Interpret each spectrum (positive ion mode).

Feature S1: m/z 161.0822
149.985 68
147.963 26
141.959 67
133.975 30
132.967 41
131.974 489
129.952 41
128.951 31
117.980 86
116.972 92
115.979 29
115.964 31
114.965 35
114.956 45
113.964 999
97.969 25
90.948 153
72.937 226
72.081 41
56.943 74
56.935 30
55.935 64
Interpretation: Likely inorganic or metal-containing ion. tR 2 s.

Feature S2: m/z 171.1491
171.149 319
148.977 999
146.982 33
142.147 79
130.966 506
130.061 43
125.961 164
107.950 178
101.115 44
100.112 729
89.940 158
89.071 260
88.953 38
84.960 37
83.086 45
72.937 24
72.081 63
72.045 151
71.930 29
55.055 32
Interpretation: Likely formula C9H18N2O ([M+H]+, ion C9H19N2O+). Much of the strong signal is not assigned to this ion. tR 4 s.

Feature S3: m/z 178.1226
178.123 999 precursor
155.975 33
153.956 19
146.961 43
135.945 32
128.951 68
125.961 12
120.052 42
119.049 490 C8H7O+ (C3H9N lost)
91.054 115 C7H7+ (C4H9NO lost)
88.968 14
59.073 20
58.066 217 C3H8N+
55.935 20
Interpretation: [M]+ of C11H16NO; a weak lead is trimethyl(phenacyl)azanium, C[N+](C)(C)CC(=O)c1ccccc1 or something close to it. tR 5 s.
Ranked candidates for C11H16NO [M]+: trimethyl(phenacyl)azanium, C[N+](C)(C)CC(=O)c1ccccc1: 0.44; none of these: 0.56

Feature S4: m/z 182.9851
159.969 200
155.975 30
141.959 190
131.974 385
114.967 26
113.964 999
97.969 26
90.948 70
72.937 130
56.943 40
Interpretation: Likely inorganic or metal-containing ion. tR 5 s.

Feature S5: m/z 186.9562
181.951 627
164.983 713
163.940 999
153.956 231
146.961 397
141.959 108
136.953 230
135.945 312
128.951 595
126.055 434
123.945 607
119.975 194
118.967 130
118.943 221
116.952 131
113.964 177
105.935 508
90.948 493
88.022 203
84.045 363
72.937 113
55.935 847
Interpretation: Likely inorganic or metal-containing ion. tR 5 s.

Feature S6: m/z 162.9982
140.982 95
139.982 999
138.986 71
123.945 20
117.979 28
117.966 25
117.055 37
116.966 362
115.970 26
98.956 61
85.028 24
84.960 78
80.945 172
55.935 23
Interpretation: Likely inorganic or metal-containing ion. tR 5 s.

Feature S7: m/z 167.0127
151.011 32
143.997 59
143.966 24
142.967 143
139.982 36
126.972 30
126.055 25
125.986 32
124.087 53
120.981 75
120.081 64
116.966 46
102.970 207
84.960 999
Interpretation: Likely calcium adduct ion: CaC5H7N2O2+. tR 5 s.

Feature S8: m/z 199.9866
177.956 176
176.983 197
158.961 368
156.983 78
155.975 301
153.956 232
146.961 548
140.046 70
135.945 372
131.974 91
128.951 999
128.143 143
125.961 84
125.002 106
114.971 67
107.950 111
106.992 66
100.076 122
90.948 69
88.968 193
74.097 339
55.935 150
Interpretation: Likely inorganic or metal-containing ion. tR 6 s.

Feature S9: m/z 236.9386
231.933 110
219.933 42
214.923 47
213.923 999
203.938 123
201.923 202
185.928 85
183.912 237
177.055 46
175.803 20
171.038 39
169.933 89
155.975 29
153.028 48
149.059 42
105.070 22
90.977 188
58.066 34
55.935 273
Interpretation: Likely inorganic or metal-containing ion. tR 6 s.

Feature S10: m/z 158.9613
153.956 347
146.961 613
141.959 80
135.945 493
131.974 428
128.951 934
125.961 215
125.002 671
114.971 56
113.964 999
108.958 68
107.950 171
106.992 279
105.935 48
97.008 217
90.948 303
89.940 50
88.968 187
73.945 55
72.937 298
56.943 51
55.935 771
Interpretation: Likely inorganic or metal-containing ion. tR 6 s.

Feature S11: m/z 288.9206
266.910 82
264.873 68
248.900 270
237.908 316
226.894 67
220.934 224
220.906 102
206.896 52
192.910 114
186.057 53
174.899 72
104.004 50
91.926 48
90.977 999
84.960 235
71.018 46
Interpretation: Likely inorganic or metal-containing ion. tR 6 s.

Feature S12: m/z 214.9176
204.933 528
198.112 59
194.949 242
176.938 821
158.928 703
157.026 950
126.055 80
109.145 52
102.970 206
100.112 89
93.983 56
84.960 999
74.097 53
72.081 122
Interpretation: Likely inorganic or metal-containing ion. tR 7 s.

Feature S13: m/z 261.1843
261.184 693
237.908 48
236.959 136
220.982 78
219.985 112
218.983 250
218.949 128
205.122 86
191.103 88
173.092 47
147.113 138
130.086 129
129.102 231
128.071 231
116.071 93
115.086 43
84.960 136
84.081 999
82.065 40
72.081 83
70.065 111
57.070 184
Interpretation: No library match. No formula scored well. Low-mass fragments fit 84.081 C5H10N+, 72.081 C4H10N+, 70.065 C4H8N+, 57.070 C4H9+. Commonly read as 84.081 (lysine or pipecolate immonium), though other structures fit. tR 14 s.

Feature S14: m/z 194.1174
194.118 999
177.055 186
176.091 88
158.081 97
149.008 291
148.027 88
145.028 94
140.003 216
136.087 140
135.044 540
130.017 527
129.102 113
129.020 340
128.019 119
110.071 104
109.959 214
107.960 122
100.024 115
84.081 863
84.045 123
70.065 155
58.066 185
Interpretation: Likely formula C11H15NO2 ([M+H]+, ion C11H16NO2+). tR 14 s.

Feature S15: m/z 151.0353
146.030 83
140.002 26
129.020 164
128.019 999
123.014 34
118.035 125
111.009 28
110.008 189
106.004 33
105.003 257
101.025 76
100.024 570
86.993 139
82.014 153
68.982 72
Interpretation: Likely magnesium adduct ion: MgC5H7N2O2+. tR 14 s.

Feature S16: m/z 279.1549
279.155 244 precursor
262.091 257
244.082 140
243.134 107 C11H19N2O4+ (2 H2O lost)
226.071 132
225.123 288 C11H17N2O3+ (3 H2O lost)
221.019 999
216.086 84 C9H14NO5+ (C2H9NO lost)
180.894 151
180.066 179 C9H10NO3+ (C2H13NO3 lost)
164.920 127
164.107 84 C10H14NO+
142.086 82 C7H12NO2+
133.061 97 C4H9N2O3+
130.086 316 C6H12NO2+
128.071 589 C6H10NO2+
104.107 742 C5H14NO+
97.028 99 C5H5O2+
96.044 81 C5H6NO+
86.096 164 C5H12N+
84.081 694 C5H10N+
81.034 243 C5H5O+
Interpretation: Likely formula C11H22N2O6 ([M+H]+, ion C11H23N2O6+). Class: Carboxylic acids and derivatives. A better scan would help confirm this. tR 15 s.
Ranked candidates for C11H22N2O6 [M+H]+: NC(CCCCNCC(=O)C(O)C(O)CO)C(=O)O: 0.35; NC(CCCCNCC1(O)OCC(O)C1O)C(=O)O: 0.15; none of these: 0.50

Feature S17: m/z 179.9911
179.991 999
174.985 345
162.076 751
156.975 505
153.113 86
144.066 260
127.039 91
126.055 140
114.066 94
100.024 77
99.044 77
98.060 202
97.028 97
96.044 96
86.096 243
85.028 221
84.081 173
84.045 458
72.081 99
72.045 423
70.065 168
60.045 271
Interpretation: Ion formula probably C5H3NNaO5+. May be an in-source fragment. Much of the strong signal is not assigned to this ion. tR 15 s.

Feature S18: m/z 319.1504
319.150 999 precursor
301.150 50
236.041 40
230.122 37
230.051 135
229.118 349 C10H17N2O4+ (C3H6O3 lost)
228.143 32
228.110 51 C10H16N2O4+•
212.040 37
200.116 59
175.119 30
165.967 85
139.087 63 C7H11N2O+
130.086 33 C6H12NO2+
129.102 31 C6H13N2O+
122.924 34
116.071 55 C5H10NO2+
100.076 43 C5H10NO+
90.977 39
84.081 82 C5H10N+
72.081 70 C4H10N+
70.065 80 C4H8N+
Interpretation: Ion formula probably C13H23N2O7+. A better scan would help confirm this. tR 15 s.

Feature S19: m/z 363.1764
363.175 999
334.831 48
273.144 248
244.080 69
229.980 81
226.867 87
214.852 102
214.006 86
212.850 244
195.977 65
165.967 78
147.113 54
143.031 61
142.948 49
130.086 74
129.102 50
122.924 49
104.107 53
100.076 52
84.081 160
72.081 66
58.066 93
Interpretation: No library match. No formula scored well. Low-mass fragments fit 147.113 C6H15N2O2+, 129.102 C6H13N2O+, 104.107 C5H14NO+, 84.081 C5H10N+, 72.081 C4H10N+, 58.066 C3H8N+. Commonly read as 104.107 (choline), 84.081 (lysine or pipecolate immonium), though other structures fit. tR 16 s.

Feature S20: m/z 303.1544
303.154 999 precursor
285.144 21
244.173 44
243.170 248
236.040 16
214.127 80
213.123 584 C10H17N2O3+ (C3H6O3 lost)
195.113 16
166.951 16
165.967 37
158.081 22
143.118 18
136.940 20
130.086 28 C6H12NO2+
129.102 30 C6H13N2O+
123.092 88 C7H11N2+
122.924 115
116.071 20
114.066 20
84.081 63 C5H10N+
72.081 62 C4H10N+
70.065 44 C4H8N+
Interpretation: Ion formula probably C13H23N2O6+. A better scan would help confirm this. tR 16 s.

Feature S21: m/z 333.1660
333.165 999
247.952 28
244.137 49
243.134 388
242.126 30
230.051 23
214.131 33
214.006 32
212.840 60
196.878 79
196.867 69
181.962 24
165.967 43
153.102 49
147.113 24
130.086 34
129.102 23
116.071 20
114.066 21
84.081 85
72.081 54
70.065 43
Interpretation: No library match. Tentative formulas, best first: C14H25N2O7+, score 0.18. Mass differences fit C6H12O6 to 153.102. Low-mass fragments fit 147.113 C6H15N2O2+, 130.086 C6H12NO2+, 116.071 C5H10NO2+, 114.066 C4H8N3O+, 84.081 C5H10N+, 72.081 C4H10N+, 70.065 C4H8N+. Commonly read as 84.081 (lysine or pipecolate immonium), though other structures fit. tR 16 s.

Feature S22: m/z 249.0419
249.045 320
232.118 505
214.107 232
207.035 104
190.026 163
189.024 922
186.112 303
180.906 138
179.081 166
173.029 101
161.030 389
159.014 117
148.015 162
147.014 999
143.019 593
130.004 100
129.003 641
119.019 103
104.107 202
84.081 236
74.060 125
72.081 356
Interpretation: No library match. No formula scored well. tR 16 s.

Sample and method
Sample origin: Mus musculus
Mass spectrometer: Q Exactive
Preparation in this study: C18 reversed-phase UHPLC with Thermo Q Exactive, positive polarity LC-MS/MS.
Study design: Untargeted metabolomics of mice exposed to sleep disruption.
Sample metadata: method: C18 reversed-phase UHPLC, positive mode, Q Exactive; treatment: sleep disruption (group not specified); strain: C57BL/6N
Title: ONR MouseStudy
